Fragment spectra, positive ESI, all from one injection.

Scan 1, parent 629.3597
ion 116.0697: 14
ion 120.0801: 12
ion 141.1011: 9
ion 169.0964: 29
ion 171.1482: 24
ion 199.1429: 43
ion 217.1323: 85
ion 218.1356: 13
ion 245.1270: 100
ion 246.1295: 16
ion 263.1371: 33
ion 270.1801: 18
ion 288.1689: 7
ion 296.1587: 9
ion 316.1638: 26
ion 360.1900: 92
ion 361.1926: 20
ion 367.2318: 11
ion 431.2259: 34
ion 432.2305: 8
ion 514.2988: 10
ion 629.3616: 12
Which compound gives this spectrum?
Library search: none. Formula: undetermined. Fragments with one fitting formula: 120.0801 C8H10N+, 116.0697 C5H10NO2+. RT = 4.0 min

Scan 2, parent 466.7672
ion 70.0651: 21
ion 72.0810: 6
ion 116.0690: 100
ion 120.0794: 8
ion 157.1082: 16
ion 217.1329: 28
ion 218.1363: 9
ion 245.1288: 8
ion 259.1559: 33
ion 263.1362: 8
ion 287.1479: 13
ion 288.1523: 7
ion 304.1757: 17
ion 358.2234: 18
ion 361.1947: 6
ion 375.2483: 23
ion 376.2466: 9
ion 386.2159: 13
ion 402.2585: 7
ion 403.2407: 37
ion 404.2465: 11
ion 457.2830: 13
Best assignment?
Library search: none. Formula: undetermined. Fragments with one fitting formula: 72.0810 C4H10N+, 70.0651 C4H8N+. Often a marker: 70.0651 (proline immonium); isomers are possible. RT = 4.3 min

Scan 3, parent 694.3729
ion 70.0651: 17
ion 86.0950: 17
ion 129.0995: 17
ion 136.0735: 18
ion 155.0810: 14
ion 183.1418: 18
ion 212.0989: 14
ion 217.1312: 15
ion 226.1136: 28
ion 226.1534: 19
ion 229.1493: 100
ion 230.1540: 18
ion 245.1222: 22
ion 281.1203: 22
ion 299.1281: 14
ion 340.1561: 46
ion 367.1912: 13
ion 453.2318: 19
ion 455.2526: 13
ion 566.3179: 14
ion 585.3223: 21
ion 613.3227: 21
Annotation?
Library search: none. Formula: undetermined. Fragments with one fitting formula: 70.0651 C4H8N+. Often a marker: 70.0651 (proline immonium); isomers are possible. RT = 5.2 min

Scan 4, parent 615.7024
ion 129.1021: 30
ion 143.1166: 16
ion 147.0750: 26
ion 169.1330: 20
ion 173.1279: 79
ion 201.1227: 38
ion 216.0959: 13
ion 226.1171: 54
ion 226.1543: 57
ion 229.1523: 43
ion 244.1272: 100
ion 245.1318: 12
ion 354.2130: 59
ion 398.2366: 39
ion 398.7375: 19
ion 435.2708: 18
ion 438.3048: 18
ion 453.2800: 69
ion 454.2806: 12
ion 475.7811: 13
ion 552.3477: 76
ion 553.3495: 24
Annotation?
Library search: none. Formula: undetermined. RT = 3.8 min

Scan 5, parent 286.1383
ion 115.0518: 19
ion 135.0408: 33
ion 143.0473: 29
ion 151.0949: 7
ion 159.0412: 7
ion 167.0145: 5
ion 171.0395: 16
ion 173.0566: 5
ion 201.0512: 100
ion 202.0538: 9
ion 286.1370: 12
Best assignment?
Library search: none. Tentative formulas, best first: C12H20N3O5+ 0.08. Fragments with one fitting formula: 171.0395 C6H7N2O4+. RT = 6.0 min

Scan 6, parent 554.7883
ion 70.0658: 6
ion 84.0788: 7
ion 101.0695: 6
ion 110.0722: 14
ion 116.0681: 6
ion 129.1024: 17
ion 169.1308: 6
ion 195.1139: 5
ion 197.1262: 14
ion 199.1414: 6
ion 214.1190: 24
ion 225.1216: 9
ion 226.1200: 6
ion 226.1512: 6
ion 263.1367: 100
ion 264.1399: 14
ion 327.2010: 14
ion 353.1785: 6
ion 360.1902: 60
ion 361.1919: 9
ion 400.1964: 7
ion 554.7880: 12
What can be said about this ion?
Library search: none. Formula: undetermined. Fragments with one fitting formula: 129.1024 C6H13N2O+, 70.0658 C4H8N+. RT = 4.0 min

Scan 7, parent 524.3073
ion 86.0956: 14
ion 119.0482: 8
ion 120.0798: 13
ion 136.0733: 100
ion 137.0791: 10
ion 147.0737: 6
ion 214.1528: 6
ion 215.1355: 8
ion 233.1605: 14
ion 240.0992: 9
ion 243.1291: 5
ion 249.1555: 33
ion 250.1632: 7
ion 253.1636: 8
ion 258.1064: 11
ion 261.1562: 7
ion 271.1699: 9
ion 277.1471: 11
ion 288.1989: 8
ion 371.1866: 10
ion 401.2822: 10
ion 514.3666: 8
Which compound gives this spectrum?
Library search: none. Formula: undetermined. Fragments with one fitting formula: 120.0798 C8H10N+, 86.0956 C5H12N+. RT = 4.5 min

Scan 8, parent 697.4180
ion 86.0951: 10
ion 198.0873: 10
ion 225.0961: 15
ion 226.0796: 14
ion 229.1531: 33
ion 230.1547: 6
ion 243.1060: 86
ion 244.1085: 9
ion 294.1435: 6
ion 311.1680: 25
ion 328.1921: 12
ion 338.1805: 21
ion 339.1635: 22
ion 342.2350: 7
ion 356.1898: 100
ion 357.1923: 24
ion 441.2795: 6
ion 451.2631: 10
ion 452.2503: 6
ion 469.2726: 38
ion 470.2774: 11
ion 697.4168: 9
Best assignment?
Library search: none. Tentative formulas, best first: C36H62N2O9P+ 0.08. RT = 4.3 min

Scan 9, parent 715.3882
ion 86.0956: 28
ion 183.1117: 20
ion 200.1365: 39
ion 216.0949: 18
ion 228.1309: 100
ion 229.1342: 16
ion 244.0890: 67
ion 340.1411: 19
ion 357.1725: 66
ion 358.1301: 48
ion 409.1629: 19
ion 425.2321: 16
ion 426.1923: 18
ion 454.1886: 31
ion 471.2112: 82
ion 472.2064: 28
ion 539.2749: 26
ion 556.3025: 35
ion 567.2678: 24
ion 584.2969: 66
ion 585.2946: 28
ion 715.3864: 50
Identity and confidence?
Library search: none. Formula: undetermined. Fragments with one fitting formula: 86.0956 C5H12N+. Often a marker: 86.0956 (leucine or isoleucine immonium); isomers are possible. RT = 3.9 min

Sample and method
Source given for the study: food metagenome
Acquired on: maXis
Sample metadata: method: C18 reverse phase UHPLC, ESI positive, Bruker maXis impact HD; extract: ethanol-water (19:1); setting: solid material, frozen; material: Cheese_sheep_hard
Title: GFOP - Food - Beverage - Data set 1
Tags: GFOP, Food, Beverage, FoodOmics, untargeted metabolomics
